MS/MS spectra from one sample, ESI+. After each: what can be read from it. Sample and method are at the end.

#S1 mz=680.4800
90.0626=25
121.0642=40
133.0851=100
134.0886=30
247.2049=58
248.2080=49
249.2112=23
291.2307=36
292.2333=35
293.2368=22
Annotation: Fragments with one fitting formula: 133.0851 C6H13O3+, 121.0642 C8H9O+. Elutes at 888 s.

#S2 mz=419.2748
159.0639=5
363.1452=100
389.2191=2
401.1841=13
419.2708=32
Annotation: Composition C23H40NaO5+; not identified further. This ion alone may not settle the call. Some main peaks are unassigned, so the spectrum may be mixed. Elutes at 981 s.

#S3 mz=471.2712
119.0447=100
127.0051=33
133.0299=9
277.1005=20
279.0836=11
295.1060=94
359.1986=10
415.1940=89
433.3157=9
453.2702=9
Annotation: Best ion formula, uncertain: C28H39O6+. A better scan would help confirm this. Some main peaks are unassigned, so the spectrum may be mixed. Elutes at 890 s.

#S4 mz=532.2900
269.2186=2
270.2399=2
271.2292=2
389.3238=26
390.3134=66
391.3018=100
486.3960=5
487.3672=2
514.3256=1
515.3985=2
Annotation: Formula candidates: C26H46NO8S+ (score 0.10, explains 71%). Elutes at 971 s.

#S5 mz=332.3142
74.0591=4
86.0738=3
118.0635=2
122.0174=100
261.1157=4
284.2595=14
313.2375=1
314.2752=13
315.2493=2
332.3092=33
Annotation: Best ion formula, uncertain: C19H42NO3+. A better scan would help confirm this. Some main peaks are unassigned, so the spectrum may be mixed. Elutes at 975 s.

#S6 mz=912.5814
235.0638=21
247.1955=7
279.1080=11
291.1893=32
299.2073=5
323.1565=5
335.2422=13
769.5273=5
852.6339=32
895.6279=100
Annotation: Best ion formula, uncertain: C45H86NO17+. A better scan would help confirm this. Some main peaks are unassigned, so the spectrum may be mixed. Elutes at 881 s.

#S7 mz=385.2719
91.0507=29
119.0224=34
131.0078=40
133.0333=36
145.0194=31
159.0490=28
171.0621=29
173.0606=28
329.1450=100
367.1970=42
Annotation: Best ion formula, uncertain: C25H37O3+. A better scan would help confirm this. Some main peaks are unassigned, so the spectrum may be mixed. Elutes at 916 s.

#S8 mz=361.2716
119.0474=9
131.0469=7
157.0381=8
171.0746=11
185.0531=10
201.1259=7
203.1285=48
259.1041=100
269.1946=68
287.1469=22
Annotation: Best ion formula, uncertain: C23H37O3+. A better scan would help confirm this. Some main peaks are unassigned, so the spectrum may be mixed. Elutes at 944 s.

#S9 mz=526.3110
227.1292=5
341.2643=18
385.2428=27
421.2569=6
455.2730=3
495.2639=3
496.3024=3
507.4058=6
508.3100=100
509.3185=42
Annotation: Best ion formula, uncertain: C24H49NO9P+. A better scan would help confirm this. Some main peaks are unassigned, so the spectrum may be mixed. Elutes at 900 s.

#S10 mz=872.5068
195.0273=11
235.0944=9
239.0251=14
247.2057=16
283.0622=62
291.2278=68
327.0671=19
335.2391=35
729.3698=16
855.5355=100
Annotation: Best ion formula, uncertain: C48H74NO13+. A better scan would help confirm this. Elutes at 945 s.

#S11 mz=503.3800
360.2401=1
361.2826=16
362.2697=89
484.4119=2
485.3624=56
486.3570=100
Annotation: Best ion formula, uncertain: C30H51N2O4+. A better scan would help confirm this. Elutes at 933 s.

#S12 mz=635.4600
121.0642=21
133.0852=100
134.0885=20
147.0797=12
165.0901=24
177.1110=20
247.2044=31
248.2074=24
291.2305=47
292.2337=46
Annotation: Fragments with one fitting formula: 133.0852 C6H13O3+, 121.0642 C8H9O+. Formula candidates: C36H63N2O7+ (score 0.48, explains 88%). Elutes at 885 s.

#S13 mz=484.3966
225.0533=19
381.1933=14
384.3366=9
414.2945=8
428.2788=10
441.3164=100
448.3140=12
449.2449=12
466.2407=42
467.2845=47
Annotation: Best ion formula, uncertain: C28H54NO5+. A better scan would help confirm this. Some main peaks are unassigned, so the spectrum may be mixed. Elutes at 988 s.

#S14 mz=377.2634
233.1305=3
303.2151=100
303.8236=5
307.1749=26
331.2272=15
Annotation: Best ion formula, uncertain: C21H38NaO4+. A better scan would help confirm this. Some main peaks are unassigned, so the spectrum may be mixed. Elutes at 899 s.

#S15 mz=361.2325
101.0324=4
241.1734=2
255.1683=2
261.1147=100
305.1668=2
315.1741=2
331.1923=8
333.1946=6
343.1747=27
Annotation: Best ion formula, uncertain: C20H34NaO4+. This ion alone may not settle the call. Some main peaks are unassigned, so the spectrum may be mixed. Elutes at 884 s.

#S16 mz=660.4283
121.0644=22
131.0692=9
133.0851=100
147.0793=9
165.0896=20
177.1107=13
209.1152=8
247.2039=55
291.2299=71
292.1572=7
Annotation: Fragments with one fitting formula: 133.0851 C6H13O3+, 121.0644 C8H9O+. Elutes at 882 s.

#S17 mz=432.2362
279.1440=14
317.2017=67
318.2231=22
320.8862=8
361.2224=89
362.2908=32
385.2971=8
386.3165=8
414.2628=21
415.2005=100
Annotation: Best ion formula, uncertain: C24H34NO6+. A better scan would help confirm this. Elutes at 941 s.

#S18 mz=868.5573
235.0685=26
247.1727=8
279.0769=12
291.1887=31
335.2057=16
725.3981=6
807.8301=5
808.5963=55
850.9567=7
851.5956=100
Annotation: Composition C43H82NO16+; not identified further. A better scan would help confirm this. Some main peaks are unassigned, so the spectrum may be mixed. Elutes at 892 s.

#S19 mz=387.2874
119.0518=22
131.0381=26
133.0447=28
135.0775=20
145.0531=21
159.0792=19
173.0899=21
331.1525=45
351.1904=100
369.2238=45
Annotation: Best ion formula, uncertain: C25H39O3+. Some main peaks are unassigned, so the spectrum may be mixed. Elutes at 977 s.

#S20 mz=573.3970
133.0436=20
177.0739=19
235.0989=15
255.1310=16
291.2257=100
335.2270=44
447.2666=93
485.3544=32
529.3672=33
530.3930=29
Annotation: Best ion formula, uncertain: C31H57O9+. A better scan would help confirm this. Some main peaks are unassigned, so the spectrum may be mixed. Elutes at 886 s.

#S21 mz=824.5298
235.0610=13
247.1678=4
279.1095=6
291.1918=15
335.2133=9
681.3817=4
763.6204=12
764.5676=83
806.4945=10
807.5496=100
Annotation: Composition C41H78NO15+; not identified further. A better scan would help confirm this. Some main peaks are unassigned, so the spectrum may be mixed. Elutes at 895 s.

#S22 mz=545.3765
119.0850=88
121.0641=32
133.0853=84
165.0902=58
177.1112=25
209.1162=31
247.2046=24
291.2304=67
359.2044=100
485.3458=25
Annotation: C28H53N2O8+; most likely C28H49NO8 as [M+NH4]+. No structure assigned. Elutes at 890 s.
Peaks: 485.3458 C27H49O7+ | 359.2044 C18H31O7+ | 291.2304 C19H31O2+ | 247.2046 C17H27O+ | 209.1162 C12H17O3+ | 165.0902 C10H13O2+ | 121.0641 C8H9O+ | 119.0850 C9H11+
Ranked candidates for C28H49NO8 [M+NH4]+: CCCCCCCCCc1ccc(OCCOCCOCCOCCOCCOCCOC(N)=O)cc1 (in silico): 0.16 | not listed: 0.84

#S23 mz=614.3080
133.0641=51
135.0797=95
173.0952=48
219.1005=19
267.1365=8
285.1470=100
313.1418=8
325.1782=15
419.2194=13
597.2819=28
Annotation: [M+NH4]+ of C37H40O7; a weak lead is CC(C)(c1ccc(OCC(O)COc2ccc(Cc3ccc(OCC4CO4)cc3)cc2)cc1)c1ccc(OCC2CO2)cc1 or something close to it. Elutes at 884 s.
Peaks: 597.2819 C37H41O7+ | 419.2194 C27H31O4+ | 325.1782 C21H25O3+ | 313.1418 C19H21O4+ | 285.1470 C18H21O3+ | 267.1365 C18H19O2+ | 219.1005 C13H15O3+ | 173.0952 C12H13O+ | 135.0797 C9H11O+ | 133.0641 C9H9O+

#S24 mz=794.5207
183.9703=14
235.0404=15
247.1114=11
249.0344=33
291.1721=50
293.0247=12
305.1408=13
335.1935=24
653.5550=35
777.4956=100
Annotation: Best ion formula, uncertain: C40H76NO14+. A better scan would help confirm this. Elutes at 966 s.
Peaks: 777.4956 C40H73O14+ | 305.1408 C20H19NO2+• | 291.1721 C21H23O+ | 247.1114 C18H15O+

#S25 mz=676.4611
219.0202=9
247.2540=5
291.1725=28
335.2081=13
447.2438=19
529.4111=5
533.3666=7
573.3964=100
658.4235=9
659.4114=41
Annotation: [M+NH4]+ of C35H62O11; a weak lead is CCCCCCCCCc1ccc(OCCOCCOCCOCCOCCOCCOCCOCCOCCOCC=O)cc1 or something close to it. A better scan would help confirm this. Elutes at 956 s.
Peaks: 573.3964 C31H57O9+ | 533.3666 C28H53O9+ | 447.2438 C21H37NO9+• | 335.2081 C19H29NO4+• | 291.1725 C21H23O+
Ranked candidates for C35H62O11 [M+NH4]+: CCCCCCCCCc1ccc(OCCOCCOCCOCCOCCOCCOCCOCCOCCC(=O)OC)cc1: 0.27 | CCCCCCCCCc1ccc(OCCOCCOCCOCCOCCOCCOCCOCCOCCOC(C)=O)cc1: 0.13 | CCCCCCCCCc1ccc(OCCOCCOCCOCCOCCOCCOCCOCCOCCOCC=O)cc1: 0.04 | not listed: 0.56

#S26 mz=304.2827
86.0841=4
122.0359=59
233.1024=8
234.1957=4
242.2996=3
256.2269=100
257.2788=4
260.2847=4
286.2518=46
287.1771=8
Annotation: Best ion formula, uncertain: C17H38NO3+. Elutes at 887 s.

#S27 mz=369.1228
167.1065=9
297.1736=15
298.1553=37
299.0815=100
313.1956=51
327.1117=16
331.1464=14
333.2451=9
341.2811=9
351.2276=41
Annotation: Composition C21H22O4P+; not identified further. A better scan would help confirm this. Elutes at 943 s.

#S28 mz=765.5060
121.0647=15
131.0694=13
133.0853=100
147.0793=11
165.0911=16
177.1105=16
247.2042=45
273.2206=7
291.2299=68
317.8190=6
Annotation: Best ion formula, uncertain: C38H73N2O13+. Elutes at 888 s.
Peaks: 291.2299 C19H31O2+ | 273.2206 C19H29O+ | 247.2042 C17H27O+ | 177.1105 C8H17O4+ | 165.0911 C10H13O2+ | 147.0793 C10H11O+ | 133.0853 C6H13O3+ | 131.0694 C6H11O3+ | 121.0647 C8H9O+

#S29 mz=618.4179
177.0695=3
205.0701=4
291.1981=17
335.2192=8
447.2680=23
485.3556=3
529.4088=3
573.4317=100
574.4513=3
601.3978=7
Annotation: Composition C32H60NO10+; not identified further. A better scan would help confirm this. Some main peaks are unassigned, so the spectrum may be mixed. Elutes at 947 s.

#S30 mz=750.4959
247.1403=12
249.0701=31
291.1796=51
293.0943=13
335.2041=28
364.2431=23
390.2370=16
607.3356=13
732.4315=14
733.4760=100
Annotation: Composition C38H72NO13+; not identified further. A better scan would help confirm this. Elutes at 978 s.

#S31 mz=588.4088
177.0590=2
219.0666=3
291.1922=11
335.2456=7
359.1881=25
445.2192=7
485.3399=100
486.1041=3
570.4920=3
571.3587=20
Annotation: Best ion formula, uncertain: C31H58NO9+. A better scan would help confirm this. Some main peaks are unassigned, so the spectrum may be mixed. Elutes at 982 s.

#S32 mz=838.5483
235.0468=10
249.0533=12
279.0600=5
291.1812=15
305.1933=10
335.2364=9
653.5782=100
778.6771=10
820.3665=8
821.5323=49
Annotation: Best ion formula, uncertain: C42H80NO15+. A better scan would help confirm this. Elutes at 955 s.

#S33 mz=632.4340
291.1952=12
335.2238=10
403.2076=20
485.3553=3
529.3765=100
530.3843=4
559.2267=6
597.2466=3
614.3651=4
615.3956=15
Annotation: Best ion formula, uncertain: C33H62NO10+. A better scan would help confirm this. Elutes at 961 s.

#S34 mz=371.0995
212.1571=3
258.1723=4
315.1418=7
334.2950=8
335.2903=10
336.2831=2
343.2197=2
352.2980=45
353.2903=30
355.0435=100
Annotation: Likely siloxane background ion. A better scan would help confirm this. Elutes at 924 s.

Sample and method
Sample origin: Homo sapiens
Instrument: LTQ Orbitrap Velos
Preparation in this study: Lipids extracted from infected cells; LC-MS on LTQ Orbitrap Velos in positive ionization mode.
Strain: 2B4
Time: 36 h post-infection
Treatment: icSARS-CoV delta ORF6 mutant infection
Dose: MOI 5
Material: cells
Method: lipidomics, positive ionization, LTQ Orbitrap Velos
Title: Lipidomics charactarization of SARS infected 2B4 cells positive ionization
